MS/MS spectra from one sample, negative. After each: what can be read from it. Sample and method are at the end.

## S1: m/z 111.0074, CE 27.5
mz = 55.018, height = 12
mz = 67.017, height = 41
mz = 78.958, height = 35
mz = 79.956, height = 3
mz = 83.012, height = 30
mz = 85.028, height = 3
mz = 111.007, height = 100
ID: Neutral losses: CO to 83.012, CO2 to 67.017.

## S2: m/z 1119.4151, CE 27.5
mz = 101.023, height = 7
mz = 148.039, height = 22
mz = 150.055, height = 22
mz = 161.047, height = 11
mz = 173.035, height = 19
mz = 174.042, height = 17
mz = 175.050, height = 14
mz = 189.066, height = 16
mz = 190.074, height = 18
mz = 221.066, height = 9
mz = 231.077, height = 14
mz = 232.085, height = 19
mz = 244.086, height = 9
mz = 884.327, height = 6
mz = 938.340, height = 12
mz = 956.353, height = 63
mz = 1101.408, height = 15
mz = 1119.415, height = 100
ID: Neutral losses: H2O to 1101.408. By mass alone: 174.042 C7H4N5O-.

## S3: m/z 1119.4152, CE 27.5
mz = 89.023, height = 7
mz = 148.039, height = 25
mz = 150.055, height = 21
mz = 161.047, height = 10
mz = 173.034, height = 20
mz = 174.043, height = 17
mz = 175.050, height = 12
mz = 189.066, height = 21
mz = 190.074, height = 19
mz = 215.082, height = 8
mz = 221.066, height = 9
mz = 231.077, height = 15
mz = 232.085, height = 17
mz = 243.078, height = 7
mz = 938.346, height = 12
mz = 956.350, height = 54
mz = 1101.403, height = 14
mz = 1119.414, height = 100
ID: By mass alone: 174.043 C7H4N5O-.

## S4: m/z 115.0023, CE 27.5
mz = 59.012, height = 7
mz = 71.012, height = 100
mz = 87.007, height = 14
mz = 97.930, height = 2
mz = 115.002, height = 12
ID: Neutral losses: CO to 87.007, CO2 to 71.012.

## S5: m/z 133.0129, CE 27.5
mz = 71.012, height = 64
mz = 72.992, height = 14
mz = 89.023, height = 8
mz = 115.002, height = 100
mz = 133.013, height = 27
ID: Neutral losses: H2O to 115.002, C2H4O2 to 72.992.

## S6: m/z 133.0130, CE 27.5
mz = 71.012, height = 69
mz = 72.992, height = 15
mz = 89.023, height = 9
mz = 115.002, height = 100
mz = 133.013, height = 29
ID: Neutral losses: H2O to 115.002, C2H4O2 to 72.992.

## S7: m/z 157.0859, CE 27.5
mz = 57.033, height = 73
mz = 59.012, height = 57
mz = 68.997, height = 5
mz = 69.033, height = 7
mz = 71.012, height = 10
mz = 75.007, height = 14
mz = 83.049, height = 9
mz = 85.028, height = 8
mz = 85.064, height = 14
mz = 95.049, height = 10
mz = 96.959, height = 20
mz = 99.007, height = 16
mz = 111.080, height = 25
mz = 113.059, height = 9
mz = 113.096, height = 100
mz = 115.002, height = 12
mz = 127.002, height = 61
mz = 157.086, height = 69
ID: Neutral losses: CO2 to 113.096, CH2O2 to 111.080.

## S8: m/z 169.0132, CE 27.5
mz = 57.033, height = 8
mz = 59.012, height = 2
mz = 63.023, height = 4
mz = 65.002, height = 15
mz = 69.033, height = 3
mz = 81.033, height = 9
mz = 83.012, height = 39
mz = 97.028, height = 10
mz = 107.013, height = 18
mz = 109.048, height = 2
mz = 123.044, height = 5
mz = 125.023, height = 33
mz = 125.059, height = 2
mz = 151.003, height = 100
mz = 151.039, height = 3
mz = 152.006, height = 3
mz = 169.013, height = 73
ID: Neutral losses: H2O to 151.003, CO2 to 125.023, C3H2O3 to 83.012.

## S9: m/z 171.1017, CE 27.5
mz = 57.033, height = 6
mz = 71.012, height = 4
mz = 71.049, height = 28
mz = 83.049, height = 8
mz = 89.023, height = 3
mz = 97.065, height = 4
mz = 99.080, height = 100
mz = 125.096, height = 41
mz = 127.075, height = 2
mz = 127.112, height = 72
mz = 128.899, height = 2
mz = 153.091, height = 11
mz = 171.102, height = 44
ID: Neutral losses: H2O to 153.091, CO2 to 127.112, CH2O2 to 125.096.

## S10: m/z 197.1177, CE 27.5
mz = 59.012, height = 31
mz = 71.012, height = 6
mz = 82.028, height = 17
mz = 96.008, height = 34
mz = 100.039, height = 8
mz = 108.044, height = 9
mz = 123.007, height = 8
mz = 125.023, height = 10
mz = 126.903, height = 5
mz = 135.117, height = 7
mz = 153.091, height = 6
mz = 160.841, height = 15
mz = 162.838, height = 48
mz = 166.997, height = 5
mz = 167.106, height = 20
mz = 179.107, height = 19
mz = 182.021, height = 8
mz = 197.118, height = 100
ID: Neutral losses: H2O to 179.107, CH2O to 167.106.

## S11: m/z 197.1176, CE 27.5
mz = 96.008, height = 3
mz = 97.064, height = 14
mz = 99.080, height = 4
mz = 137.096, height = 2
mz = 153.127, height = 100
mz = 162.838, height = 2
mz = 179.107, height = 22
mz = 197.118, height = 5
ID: Neutral losses: H2O to 179.107, CO2 to 153.127.

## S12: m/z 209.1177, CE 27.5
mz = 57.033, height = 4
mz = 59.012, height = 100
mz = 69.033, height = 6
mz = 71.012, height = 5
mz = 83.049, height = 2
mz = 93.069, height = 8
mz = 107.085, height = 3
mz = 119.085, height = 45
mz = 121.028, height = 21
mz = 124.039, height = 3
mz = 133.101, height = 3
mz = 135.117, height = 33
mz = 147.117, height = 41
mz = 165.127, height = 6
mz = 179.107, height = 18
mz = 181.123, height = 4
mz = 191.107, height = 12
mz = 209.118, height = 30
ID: Neutral losses: H2O to 191.107, CH2O to 179.107, C2H2O3 to 135.117.

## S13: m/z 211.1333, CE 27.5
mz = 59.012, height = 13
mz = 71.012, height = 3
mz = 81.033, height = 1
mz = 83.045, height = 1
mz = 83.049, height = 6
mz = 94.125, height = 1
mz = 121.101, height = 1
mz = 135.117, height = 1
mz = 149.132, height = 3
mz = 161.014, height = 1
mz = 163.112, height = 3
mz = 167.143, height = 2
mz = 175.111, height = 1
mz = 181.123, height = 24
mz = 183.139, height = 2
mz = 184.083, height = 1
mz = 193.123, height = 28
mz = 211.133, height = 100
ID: Neutral losses: H2O to 193.123, CH2O to 181.123.

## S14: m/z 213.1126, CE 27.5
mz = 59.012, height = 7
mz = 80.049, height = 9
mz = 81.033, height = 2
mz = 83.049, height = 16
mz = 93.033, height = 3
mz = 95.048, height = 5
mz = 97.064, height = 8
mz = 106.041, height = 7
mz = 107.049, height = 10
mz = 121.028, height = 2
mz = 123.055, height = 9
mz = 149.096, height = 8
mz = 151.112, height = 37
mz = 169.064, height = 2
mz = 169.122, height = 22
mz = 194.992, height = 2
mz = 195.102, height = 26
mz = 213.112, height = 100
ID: Neutral losses: H2O to 195.102, CO2 to 169.122, CH2O2 + H2O to 149.096. By mass alone: 106.041 C5H4N3-.

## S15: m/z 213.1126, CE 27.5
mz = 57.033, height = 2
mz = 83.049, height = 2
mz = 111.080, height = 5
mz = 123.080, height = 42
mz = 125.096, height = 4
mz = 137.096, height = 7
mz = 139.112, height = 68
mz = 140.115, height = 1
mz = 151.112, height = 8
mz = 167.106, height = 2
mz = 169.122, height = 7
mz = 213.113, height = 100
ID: Neutral losses: CO2 to 169.122, C2H2O3 to 139.112.

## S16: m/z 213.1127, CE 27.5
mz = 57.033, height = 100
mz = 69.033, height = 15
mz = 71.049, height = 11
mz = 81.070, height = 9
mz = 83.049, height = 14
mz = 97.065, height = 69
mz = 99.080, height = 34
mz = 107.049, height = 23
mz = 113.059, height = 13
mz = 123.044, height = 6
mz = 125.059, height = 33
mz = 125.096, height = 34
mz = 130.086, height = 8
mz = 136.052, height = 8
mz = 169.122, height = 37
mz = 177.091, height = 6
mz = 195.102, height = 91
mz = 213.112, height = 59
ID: C11H17O4-; most likely C11H18O4 as [M-H]-. No structure assigned.

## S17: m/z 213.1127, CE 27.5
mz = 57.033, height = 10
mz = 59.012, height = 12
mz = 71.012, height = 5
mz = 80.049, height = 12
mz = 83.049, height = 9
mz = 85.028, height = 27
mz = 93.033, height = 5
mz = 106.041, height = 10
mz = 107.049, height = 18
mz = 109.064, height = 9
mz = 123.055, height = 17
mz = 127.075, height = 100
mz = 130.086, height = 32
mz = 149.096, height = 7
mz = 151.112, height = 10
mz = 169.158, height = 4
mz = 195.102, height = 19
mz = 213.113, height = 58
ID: Tentative composition C11H17O4-.

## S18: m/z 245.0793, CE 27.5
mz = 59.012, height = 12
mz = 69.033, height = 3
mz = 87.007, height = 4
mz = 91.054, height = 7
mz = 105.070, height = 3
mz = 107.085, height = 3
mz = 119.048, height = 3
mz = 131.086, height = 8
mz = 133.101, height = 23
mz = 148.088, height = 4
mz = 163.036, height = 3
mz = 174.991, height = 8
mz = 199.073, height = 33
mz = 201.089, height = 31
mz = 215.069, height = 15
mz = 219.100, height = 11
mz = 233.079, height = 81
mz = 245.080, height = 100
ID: Neutral losses: CH2O to 215.069, CO2 to 201.089, CH2O2 to 199.073.

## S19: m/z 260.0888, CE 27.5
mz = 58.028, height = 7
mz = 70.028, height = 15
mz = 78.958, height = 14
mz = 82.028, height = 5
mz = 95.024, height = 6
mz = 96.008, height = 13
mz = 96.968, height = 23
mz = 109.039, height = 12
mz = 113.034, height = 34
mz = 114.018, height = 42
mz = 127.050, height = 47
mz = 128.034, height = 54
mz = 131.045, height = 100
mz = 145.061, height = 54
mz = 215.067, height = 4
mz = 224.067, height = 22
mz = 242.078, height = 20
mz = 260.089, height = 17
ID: Tentative composition C9H14N3O6-. The call may need more than this one scan.

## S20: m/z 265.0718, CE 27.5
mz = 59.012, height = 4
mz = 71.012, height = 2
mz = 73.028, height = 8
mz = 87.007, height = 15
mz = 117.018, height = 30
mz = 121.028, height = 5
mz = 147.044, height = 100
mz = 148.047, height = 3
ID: Tentative composition C13H13O6-.

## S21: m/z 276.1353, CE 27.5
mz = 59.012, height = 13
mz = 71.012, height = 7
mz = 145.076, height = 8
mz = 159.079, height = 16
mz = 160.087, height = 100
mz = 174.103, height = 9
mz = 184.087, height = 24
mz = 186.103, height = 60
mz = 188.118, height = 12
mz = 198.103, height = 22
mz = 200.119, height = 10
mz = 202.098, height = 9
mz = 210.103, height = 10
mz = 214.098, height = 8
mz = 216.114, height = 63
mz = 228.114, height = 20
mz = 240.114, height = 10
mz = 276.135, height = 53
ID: The ion is C14H18N3O3-.

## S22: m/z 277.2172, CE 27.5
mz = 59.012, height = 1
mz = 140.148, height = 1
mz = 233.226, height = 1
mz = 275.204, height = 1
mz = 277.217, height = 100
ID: The ion is C18H29O2-.

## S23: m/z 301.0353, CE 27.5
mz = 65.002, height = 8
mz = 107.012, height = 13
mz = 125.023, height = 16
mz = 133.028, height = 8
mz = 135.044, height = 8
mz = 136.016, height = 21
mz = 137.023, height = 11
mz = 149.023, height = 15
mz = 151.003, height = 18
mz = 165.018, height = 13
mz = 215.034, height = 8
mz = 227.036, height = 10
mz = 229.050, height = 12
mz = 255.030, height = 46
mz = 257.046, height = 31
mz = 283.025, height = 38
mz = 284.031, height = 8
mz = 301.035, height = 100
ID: The ion is C15H9O7-.

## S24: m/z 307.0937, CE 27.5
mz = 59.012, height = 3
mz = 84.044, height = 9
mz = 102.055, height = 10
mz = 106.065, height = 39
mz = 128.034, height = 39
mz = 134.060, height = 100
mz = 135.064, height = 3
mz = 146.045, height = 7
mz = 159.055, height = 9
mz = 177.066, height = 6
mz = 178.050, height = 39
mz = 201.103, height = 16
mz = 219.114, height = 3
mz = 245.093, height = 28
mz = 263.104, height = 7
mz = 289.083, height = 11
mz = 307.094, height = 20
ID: The ion is C14H15N2O6-.

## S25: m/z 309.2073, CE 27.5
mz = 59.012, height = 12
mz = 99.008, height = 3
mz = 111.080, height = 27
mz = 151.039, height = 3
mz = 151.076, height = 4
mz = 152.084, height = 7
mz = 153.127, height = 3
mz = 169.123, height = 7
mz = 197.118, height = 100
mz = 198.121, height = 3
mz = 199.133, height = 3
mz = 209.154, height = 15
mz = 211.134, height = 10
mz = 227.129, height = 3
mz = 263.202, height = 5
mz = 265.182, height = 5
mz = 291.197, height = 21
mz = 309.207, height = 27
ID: Neutral losses: H2O to 291.197.

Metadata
Organism listed for the study: Physcomitrium patens
Mass spectrometer: Q Exactive
Title: Reference metabolome of Physcomitrium patens, several tissues, redundant spectra removed
